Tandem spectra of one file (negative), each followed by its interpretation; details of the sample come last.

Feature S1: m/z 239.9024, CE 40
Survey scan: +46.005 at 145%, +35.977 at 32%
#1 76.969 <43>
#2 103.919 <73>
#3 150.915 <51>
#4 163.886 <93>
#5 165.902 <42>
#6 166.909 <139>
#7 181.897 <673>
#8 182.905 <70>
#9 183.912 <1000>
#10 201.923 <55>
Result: Reads as inorganic or metal-containing ion. Confidence 0.80. Observed at 1.1 min.

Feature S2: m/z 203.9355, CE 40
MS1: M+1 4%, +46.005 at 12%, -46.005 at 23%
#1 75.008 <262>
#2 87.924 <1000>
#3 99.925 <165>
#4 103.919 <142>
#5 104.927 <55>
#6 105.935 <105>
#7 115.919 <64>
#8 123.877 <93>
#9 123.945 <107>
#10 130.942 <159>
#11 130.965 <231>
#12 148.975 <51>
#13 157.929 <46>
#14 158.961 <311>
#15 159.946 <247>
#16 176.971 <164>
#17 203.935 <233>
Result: Reads as inorganic or metal-containing ion. Confidence 0.80. Observed at 1.1 min.

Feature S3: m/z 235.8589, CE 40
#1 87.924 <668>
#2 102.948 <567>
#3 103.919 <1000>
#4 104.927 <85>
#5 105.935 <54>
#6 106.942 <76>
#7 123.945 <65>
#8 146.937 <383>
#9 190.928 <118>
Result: Reads as inorganic or metal-containing ion. Confidence 0.80. The spectrum may be mixed. Observed at 1.1 min.

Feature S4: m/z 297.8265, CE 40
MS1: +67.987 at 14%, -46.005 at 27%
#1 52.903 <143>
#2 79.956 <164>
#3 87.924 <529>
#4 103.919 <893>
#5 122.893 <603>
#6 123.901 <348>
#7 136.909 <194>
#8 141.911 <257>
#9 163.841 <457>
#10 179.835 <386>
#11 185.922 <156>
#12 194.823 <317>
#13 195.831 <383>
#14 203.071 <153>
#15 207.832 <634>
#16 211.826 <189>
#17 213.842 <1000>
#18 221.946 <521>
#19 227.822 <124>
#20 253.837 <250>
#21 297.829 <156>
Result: Reads as inorganic or metal-containing ion. Confidence 0.80. Observed at 1.1 min.

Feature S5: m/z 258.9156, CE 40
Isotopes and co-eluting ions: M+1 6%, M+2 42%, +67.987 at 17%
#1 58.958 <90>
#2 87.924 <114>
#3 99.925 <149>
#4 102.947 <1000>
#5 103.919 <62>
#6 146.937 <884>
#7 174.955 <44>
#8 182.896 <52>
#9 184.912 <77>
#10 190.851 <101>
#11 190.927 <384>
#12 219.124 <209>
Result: Reads as inorganic or metal-containing ion. Confidence 0.80. Observed at 1.1 min.

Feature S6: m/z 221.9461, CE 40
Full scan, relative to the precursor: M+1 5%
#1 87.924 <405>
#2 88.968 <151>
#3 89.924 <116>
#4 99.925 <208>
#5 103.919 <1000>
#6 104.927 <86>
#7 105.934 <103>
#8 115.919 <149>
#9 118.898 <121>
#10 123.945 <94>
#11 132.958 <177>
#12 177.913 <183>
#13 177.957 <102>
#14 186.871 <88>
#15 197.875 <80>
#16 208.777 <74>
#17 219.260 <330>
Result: Reads as inorganic or metal-containing ion. Confidence 0.80. Observed at 1.1 min.

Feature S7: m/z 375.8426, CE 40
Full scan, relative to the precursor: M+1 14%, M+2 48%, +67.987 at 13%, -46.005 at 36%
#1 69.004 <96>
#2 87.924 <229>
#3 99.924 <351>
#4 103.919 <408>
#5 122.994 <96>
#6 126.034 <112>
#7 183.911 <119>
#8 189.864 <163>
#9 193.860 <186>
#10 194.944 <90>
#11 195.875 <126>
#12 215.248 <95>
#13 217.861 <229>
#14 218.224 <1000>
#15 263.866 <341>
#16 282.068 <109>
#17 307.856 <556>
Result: Reads as inorganic or metal-containing ion. Confidence 0.80. Observed at 1.2 min.

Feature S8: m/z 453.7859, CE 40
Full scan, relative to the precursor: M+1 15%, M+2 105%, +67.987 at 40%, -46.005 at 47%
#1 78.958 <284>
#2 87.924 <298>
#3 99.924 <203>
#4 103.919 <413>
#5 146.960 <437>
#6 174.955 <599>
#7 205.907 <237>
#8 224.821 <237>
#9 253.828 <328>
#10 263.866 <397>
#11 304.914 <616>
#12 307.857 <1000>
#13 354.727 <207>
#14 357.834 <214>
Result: Reads as inorganic or metal-containing ion. Confidence 0.80. Observed at 1.1 min.

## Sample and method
Organism or sample type: Edwardsiella tarda
Mass spectrometer: Agilent 6470A
Run details: strain: ATCC 15947; material: Bacterial cells; treatment: exogenous L-arginine; medium: M9 minimal medium; time: 5 h; sample source: Wild-type
Data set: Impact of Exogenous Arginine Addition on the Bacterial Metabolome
